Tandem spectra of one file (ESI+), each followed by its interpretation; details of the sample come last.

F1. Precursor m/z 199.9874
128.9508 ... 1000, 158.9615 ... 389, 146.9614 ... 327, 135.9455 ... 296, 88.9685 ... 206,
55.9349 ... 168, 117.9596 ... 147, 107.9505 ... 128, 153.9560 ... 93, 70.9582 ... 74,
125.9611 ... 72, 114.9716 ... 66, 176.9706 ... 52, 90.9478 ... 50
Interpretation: Reads as inorganic or metal-containing ion. RT = 8.7 min

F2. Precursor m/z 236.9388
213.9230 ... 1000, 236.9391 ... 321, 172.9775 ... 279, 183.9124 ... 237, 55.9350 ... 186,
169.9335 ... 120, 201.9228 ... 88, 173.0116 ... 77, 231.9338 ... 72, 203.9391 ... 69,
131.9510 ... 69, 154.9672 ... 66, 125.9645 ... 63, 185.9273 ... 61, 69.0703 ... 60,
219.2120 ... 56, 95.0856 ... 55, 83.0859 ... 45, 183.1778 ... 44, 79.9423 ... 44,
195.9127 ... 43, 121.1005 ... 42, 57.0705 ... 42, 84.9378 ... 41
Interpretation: Reads as inorganic or metal-containing ion. RT = 8.7 min

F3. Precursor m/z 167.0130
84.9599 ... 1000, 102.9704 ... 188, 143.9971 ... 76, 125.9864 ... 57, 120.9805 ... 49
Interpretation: Reads as inorganic or metal-containing ion. RT = 9.1 min

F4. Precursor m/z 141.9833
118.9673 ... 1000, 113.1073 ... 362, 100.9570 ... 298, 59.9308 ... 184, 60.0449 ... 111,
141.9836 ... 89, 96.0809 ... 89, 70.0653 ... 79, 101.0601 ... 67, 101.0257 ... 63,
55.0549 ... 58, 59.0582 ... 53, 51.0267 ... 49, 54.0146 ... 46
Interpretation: No confident formula. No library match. RT = 8.6 min

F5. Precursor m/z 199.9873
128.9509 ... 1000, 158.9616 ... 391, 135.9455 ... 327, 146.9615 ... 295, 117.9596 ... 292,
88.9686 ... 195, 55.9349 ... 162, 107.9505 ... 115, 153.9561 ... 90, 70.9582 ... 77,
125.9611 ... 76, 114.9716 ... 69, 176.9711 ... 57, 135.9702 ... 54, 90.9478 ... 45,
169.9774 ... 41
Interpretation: Reads as inorganic or metal-containing ion. RT = 9.2 min

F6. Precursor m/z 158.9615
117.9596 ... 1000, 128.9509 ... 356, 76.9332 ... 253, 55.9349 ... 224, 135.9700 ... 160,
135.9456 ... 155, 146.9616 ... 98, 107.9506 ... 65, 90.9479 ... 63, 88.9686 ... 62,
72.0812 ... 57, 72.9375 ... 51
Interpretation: Reads as inorganic or metal-containing ion. RT = 9.0 min

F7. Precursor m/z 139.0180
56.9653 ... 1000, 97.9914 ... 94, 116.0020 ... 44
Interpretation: Reads as calcium adduct ion (CaC4H7N2O+). This scan alone may not settle the call. RT = 8.5 min

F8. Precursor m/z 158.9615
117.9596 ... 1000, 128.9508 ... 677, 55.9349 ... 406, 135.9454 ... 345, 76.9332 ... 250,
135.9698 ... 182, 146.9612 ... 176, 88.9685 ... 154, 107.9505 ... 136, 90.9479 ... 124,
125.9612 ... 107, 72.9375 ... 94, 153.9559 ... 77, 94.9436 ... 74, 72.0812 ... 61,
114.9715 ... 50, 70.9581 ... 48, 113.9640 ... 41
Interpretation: Reads as inorganic or metal-containing ion. RT = 8.5 min

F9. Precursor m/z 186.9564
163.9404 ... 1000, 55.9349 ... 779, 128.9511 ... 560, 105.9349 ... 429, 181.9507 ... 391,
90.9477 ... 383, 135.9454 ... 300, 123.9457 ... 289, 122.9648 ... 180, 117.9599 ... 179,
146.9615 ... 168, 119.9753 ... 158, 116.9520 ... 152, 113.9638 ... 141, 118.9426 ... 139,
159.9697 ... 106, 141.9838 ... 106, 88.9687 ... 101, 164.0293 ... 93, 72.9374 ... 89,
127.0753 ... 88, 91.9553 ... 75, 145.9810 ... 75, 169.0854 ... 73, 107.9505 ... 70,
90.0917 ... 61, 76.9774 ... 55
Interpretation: Reads as inorganic or metal-containing ion. RT = 8.8 min

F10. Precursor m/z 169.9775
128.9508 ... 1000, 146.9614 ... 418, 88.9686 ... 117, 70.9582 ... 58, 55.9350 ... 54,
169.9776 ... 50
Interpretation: Reads as inorganic or metal-containing ion. RT = 8.5 min

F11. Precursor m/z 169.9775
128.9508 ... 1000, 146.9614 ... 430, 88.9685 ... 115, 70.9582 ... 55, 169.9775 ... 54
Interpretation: Reads as inorganic or metal-containing ion. RT = 9.1 min

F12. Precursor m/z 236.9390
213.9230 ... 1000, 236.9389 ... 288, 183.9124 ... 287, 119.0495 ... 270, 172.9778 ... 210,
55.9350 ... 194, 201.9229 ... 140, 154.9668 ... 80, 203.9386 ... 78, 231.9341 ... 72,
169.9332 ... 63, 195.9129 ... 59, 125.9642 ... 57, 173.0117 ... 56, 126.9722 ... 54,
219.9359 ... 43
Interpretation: Reads as inorganic or metal-containing ion. RT = 8.3 min

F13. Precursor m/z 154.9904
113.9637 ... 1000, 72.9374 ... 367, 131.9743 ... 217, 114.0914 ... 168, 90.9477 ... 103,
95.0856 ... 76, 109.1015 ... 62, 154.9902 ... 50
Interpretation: Reads as iron adduct ion (FeC4H7N2O+). RT = 8.9 min

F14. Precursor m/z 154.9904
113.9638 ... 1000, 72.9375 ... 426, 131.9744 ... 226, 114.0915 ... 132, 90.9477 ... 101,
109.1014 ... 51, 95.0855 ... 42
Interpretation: Reads as inorganic or metal-containing ion. RT = 8.4 min

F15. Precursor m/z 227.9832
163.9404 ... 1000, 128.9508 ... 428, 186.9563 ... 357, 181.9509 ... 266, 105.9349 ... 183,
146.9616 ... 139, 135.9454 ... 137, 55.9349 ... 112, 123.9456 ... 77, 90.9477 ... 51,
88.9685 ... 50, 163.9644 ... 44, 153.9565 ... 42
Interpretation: Reads as inorganic or metal-containing ion. RT = 8.5 min

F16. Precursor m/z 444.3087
199.0734 ... 1000 [C6H16O5P+], 299.1622 ... 544 [C12H28O6P+], 57.0704 ... 427 [C4H9+], 399.2517 ... 334 [C18H40O7P+ (C2H7N lost)], 101.0961 ... 301 [C6H13O+],
55.0548 ... 248 [C4H7+], 83.0858 ... 248 [C6H11+], 143.0107 ... 151 [C2H8O5P+], 98.9841 ... 127 [H4O4P+], 59.0495 ... 66 [C3H7O+],
74.0968 ... 65, 392.7221 ... 53, 200.9284 ... 46, 70.0861 ... 42, 91.9975 ... 40
Interpretation: Likely formula C20H43O7P ([M+NH4]+, ion C20H47NO7P+). Class: Organic phosphoric acids and derivatives. RT = 9.2 min

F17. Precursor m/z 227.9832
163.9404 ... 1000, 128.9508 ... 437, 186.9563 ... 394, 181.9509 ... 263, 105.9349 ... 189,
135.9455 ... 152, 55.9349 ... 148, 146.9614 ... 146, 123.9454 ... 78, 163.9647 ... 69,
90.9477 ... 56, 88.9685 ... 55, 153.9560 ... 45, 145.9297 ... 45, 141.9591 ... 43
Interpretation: Reads as inorganic or metal-containing ion. RT = 9.0 min

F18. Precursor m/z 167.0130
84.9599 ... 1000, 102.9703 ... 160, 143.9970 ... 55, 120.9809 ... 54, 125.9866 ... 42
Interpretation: Reads as inorganic or metal-containing ion. RT = 8.5 min

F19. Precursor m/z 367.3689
338.3421 ... 1000 [C22H44NO+ (CH3N lost)], 97.1012 ... 331 [C7H13+], 321.3152 ... 321 [C22H41O+ (CH6N2 lost)], 83.0857 ... 253 [C6H11+], 69.0703 ... 247 [C5H9+],
303.3043 ... 224 [C22H39+ (CH8N2O lost)], 81.0702 ... 216 [C6H9+], 350.3417 ... 207 [C23H44NO+ (NH3 lost)], 57.0705 ... 206 [C4H9+], 95.0855 ... 199 [C7H11+],
109.1015 ... 189 [C8H13+], 71.0859 ... 159 [C5H11+], 111.1171 ... 155 [C8H15+], 135.1169 ... 142 [C10H15+], 121.1014 ... 141 [C9H13+],
55.0548 ... 118 [C4H7+], 67.0547 ... 118 [C5H7+], 149.1326 ... 115 [C11H17+], 100.0762 ... 80 [C5H10NO+], 114.0914 ... 79 [C6H12NO+],
111.0808 ... 73 [C7H11O+], 86.0604 ... 71 [C4H8NO+], 163.1488 ... 71 [C12H19+], 93.0702 ... 70 [C7H9+], 123.1172 ... 60 [C9H15+],
142.1232 ... 59 [C8H16NO+], 107.0854 ... 57 [C8H11+], 85.1014 ... 56 [C6H13+]
Interpretation: Likely N-(aminomethyl)docos-13-enamide, CCCCCCCCC=CCCCCCCCCCCCC(=O)NCN or a close isomer (C23H46N2O, [M+H]+). RT = 9.1 min.
Possible structures for C23H46N2O [M+H]+ (probability): N-(aminomethyl)docos-13-enamide, CCCCCCCCC=CCCCCCCCCCCCC(=O)NCN, p=0.78; other, p=0.22

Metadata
Organism or sample type: Mus musculus
MS platform: Q Exactive
Preparation in this study: Microflow LC on a Q Exactive.
Study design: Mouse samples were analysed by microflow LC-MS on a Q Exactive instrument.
Method: microflow LC, Q Exactive
Project: 07192021 samples QE data
MassIVE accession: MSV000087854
